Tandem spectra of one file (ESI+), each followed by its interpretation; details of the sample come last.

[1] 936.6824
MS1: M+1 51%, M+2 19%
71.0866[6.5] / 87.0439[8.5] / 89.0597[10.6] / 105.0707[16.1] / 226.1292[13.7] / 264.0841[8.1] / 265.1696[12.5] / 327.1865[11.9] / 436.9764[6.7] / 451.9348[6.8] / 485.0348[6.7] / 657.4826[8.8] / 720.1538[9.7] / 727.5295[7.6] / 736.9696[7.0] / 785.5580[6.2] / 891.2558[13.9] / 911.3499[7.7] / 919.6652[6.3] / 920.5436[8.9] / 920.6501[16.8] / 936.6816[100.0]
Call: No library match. No formula scored well. Fragments with one fitting formula: 89.0597 C4H9O2+, 87.0439 C4H7O2+, 71.0866 C5H11+. tR 20.9 min. Energy setting: 15.

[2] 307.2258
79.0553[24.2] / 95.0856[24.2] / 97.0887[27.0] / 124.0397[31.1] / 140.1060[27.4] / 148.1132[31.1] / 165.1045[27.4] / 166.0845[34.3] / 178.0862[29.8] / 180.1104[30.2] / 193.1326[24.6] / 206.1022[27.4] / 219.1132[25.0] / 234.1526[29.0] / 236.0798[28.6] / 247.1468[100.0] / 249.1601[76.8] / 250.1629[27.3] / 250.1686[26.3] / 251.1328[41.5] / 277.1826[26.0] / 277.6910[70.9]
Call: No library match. No formula scored well. Fragments with one fitting formula: 79.0553 C6H7+. The spectrum may be mixed. tR 20.9 min. Energy setting: 15.

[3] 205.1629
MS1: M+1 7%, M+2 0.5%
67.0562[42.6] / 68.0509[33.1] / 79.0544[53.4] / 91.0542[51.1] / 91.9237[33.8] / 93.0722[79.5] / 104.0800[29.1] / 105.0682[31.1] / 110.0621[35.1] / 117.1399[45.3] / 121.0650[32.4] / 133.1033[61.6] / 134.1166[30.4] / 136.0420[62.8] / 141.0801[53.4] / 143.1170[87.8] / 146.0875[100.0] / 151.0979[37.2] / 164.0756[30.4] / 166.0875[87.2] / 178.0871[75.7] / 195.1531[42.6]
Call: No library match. No formula scored well. Losses from the precursor: C3H9N to 146.0875. Fragments with one fitting formula: 134.1166 C6H16NO2+, 104.0800 C3H10N3O+. tR 20.9 min. Energy setting: 15.

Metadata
Instrument: Waters SYNAPT G2-S
